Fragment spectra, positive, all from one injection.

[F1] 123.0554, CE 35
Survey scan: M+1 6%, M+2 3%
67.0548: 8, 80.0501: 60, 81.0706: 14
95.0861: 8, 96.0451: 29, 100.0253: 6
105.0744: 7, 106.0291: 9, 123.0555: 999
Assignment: Tentatively Nicotinamide, NC(=O)c1cccnc1 or a related isomer (C6H6N2O, [M+H]+). Class: Pyridines and derivatives. It comes off at 1192 s.
Ranked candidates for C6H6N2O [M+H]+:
- Nicotinamide, NC(=O)c1cccnc1 0.44
- Isonicotinamide, NC(=O)c1ccncc1 0.05
- none of these 0.51
Peak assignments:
- 123.0555 C6H7N2O+ (precursor)
- 106.0291 C6H4NO+ (loss of NH3)
- 96.0451 C5H6NO+ (loss of HCN)
- 80.0501 C5H6N+ (loss of HNCO)
- 67.0548 C5H7+ (loss of CN2O)

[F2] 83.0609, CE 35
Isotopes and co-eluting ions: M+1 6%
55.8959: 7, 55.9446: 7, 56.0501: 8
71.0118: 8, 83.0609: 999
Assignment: Ion formula probably C4H7N2+. It comes off at 1203 s.

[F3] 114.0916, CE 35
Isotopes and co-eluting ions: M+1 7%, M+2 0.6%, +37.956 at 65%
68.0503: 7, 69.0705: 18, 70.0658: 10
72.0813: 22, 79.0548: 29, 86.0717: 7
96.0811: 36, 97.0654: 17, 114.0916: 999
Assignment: Likely Caprolactam, OC1=NCCCCC1 (C6H11NO, [M+H]+). It comes off at 1205 s.
Ranked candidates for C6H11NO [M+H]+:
- Caprolactam, OC1=NCCCCC1 0.70
- none of these 0.30
Peak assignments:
- 114.0916 C6H12NO+ (precursor)
- 97.0654 C6H9O+ (loss of NH3)
- 96.0811 C6H10N+ (loss of H2O)
- 79.0548 C6H7+ (loss of H2O + NH3)
- 72.0813 C4H10N+ (loss of C2H2O)
- 70.0658 C4H8N+ (loss of C2H4O)
- 69.0705 C5H9+ (loss of CH3NO)
- 68.0503 C4H6N+ (loss of C2H6O)

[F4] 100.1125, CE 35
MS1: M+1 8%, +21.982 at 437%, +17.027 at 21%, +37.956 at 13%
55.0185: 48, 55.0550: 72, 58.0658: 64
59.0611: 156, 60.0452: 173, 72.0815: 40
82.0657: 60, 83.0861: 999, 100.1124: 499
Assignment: The ion is C6H14N+. Class: Organonitrogen compounds. A better scan would help confirm this. It comes off at 1211 s.
Peak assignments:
- 100.1124 C6H14N+ (precursor)
- 83.0861 C6H11+ (loss of NH3)
- 72.0815 C4H10N+ (loss of C2H4)
- 58.0658 C3H8N+ (loss of C3H6)
- 55.0550 C4H7+ (loss of C2H7N)

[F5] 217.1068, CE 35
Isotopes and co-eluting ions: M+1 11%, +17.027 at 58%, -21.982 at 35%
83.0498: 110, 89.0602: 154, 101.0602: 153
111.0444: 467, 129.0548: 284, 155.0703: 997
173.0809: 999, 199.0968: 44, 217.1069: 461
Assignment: Tentatively Lactone G (AA-DEG), O=C1CCCCC(=O)OCCOCCO1 (C10H16O5, [M+H]+). It comes off at 1215 s.
Ranked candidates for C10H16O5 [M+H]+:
- Lactone G (AA-DEG), O=C1CCCCC(=O)OCCOCCO1 0.62
- none of these 0.38
Peak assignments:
- 217.1069 C10H17O5+ (precursor)
- 199.0968 C10H15O4+ (loss of H2O)
- 173.0809 C8H13O4+ (loss of C2H4O)
- 155.0703 C8H11O3+ (loss of C2H6O2)
- 129.0548 C6H9O3+ (loss of C4H8O2)
- 111.0444 C6H7O2+
- 101.0602 C5H9O2+
- 89.0602 C4H9O2+
- 83.0498 C5H7O+

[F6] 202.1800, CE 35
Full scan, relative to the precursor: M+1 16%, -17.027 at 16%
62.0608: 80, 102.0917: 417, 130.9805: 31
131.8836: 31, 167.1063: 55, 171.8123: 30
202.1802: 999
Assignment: [M+H]+ of C11H23NO2; probably 4-Hydroxy-1-(2-hydroxyethyl)-2,2,6,6-tetramethylpiperidine, CC1(C)CC(O)CC(C)(C)N1CCO or a near isomer. It comes off at 1215 s.
Ranked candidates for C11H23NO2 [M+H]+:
- 4-Hydroxy-1-(2-hydroxyethyl)-2,2,6,6-tetramethylpiperidine, CC1(C)CC(O)CC(C)(C)N1CCO 0.28
- none of these 0.72
Peak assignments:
- 202.1802 C11H24NO2+ (precursor)
- 102.0917 C5H12NO+
- 62.0608 C2H8NO+

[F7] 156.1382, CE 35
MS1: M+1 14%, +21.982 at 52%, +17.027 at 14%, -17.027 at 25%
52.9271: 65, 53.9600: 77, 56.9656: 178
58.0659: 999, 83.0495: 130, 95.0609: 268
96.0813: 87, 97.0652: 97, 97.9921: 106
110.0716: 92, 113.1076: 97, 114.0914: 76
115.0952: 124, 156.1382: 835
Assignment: Tentatively Triacetonamine, CC1(C)CC(=O)CC(C)(C)N1 (C9H17NO, [M+H]+). It comes off at 1215 s.
Ranked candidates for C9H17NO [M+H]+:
- Triacetonamine, CC1(C)CC(=O)CC(C)(C)N1 0.61
- 6-amino-2,6-dimethylhept-2-en-4-one, CC(C)=CC(=O)CC(C)(C)N 0.03
- none of these 0.36
Peak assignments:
- 156.1382 C9H18NO+ (precursor)
- 114.0914 C6H12NO+ (loss of C3H6)
- 97.0652 C6H9O+ (loss of C3H9N)
- 96.0813 C6H10N+ (loss of C3H8O)
- 83.0495 C5H7O+ (loss of C4H11N)
- 58.0659 C3H8N+ (loss of C6H10O)

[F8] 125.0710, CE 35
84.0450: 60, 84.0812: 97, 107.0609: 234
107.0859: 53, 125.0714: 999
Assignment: C6H9N2O+; most likely C6H8N2O as [M+H]+. No structure assigned. The spectrum may be mixed. It comes off at 1218 s.
Ranked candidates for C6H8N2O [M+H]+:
- 7-methyl-1,4-dihydro-1,4-diazepin-5-one, CC1=CC(=O)NC=CN1 0.09
- 4-aminopyridine-3-methanol, Nc1ccncc1CO 0.06
- 3-(1H-imidazol-5-yl)prop-2-en-1-ol, OCC=Cc1cnc[nH]1 0.05
- none of these 0.80
Peak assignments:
- 125.0714 C6H9N2O+ (precursor)
- 107.0609 C6H7N2+ (loss of H2O)
- 84.0450 C4H6NO+ (loss of C2H3N)

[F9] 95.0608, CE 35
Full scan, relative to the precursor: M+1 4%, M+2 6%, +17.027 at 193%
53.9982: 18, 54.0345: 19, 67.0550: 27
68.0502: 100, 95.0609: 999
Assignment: C5H7N2+; most likely C5H6N2 as [M+H]+. No structure assigned. It comes off at 1219 s.
Ranked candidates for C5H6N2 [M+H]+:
- 2-methylpyrazine, Cc1cnccn1 0.09
- 1-Vinylimidazole, C=Cn1ccnc1 0.07
- none of these 0.84
Peak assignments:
- 95.0609 C5H7N2+ (precursor)
- 68.0502 C4H6N+ (loss of HCN)
- 54.0345 C3H4N+ (loss of C2H3N)

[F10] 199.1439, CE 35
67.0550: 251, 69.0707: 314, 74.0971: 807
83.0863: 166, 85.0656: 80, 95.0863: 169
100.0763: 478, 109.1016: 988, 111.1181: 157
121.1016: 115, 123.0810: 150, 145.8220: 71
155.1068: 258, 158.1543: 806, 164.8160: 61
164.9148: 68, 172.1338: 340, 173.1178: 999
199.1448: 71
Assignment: The ion is C10H19N2O2+. The spectrum may be mixed. It comes off at 1220 s.
Peak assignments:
- 199.1448 C10H19N2O2+ (precursor)
- 172.1338 C9H18NO2+ (loss of HCN)
- 155.1068 C9H15O2+ (loss of CH4N2)
- 123.0810 C8H11O+ (loss of C2H8N2O)
- 121.1016 C9H13+ (loss of CH6N2O2)
- 111.1181 C8H15+ (loss of C2H4N2O2)
- 109.1016 C8H13+ (loss of C2H6N2O2)
- 100.0763 C5H10NO+ (loss of C5H9NO)
- 95.0863 C7H11+
- 85.0656 C5H9O+
- 83.0863 C6H11+
- 74.0971 C4H12N+
- 69.0707 C5H9+
- 67.0550 C5H7+

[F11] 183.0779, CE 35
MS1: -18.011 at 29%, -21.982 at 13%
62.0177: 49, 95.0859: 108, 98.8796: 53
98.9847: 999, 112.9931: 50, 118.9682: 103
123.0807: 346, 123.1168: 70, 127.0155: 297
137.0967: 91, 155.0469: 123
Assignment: Tentatively Triethyl phosphate, CCOP(=O)(OCC)OCC (C6H15O4P, [M+H]+). Class: Organic phosphoric acids and derivatives. A better scan would help confirm this. It comes off at 1220 s.
Ranked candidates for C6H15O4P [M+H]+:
- Triethyl phosphate, CCOP(=O)(OCC)OCC 0.70
- none of these 0.30
Peak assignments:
- 155.0469 C4H12O4P+ (loss of C2H4)
- 127.0155 C2H8O4P+ (loss of C4H8)
- 98.9847 H4O4P+ (loss of C6H12)

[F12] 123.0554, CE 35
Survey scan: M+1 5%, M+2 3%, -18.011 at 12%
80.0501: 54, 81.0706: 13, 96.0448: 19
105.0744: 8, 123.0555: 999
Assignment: Tentatively Nicotinamide, NC(=O)c1cccnc1 or a related isomer (C6H6N2O, [M+H]+). Class: Pyridines and derivatives. It comes off at 1222 s.
Ranked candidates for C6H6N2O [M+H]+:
- Nicotinamide, NC(=O)c1cccnc1 0.45
- Isonicotinamide, NC(=O)c1ccncc1 0.05
- none of these 0.50
Peak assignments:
- 123.0555 C6H7N2O+ (precursor)
- 96.0448 C5H6NO+ (loss of HCN)
- 80.0501 C5H6N+ (loss of HNCO)

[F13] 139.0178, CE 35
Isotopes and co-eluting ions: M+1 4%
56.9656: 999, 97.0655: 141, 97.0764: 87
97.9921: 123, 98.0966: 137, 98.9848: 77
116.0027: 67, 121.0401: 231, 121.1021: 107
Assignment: Reads as calcium adduct ion (CaC4H7N2O+). It comes off at 1228 s.

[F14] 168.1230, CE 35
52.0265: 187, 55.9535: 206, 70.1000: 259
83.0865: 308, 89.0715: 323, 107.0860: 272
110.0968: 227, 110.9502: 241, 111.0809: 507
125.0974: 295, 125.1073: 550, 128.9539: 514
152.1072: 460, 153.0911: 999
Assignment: By mass alone: 89.0715 C3H9N2O+. The spectrum may be mixed. It comes off at 1228 s.

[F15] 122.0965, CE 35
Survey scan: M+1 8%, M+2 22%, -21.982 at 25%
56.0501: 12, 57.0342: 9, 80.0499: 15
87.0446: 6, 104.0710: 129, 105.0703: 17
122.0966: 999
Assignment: The ion is C8H12N+. It comes off at 1230 s.

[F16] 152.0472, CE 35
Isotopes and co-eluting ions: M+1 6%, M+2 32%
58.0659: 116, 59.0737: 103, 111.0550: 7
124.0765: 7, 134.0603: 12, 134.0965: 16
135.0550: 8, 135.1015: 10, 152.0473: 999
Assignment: Tentatively Caprolactam, OC1=NCCCCC1 (C6H11NO, [M+K]+). This ion alone may not settle the call. It comes off at 1230 s.
Peak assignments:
- 152.0473 C6H11KNO+ (precursor)
- 58.0659 C3H8N+ (loss of C3H3KO)
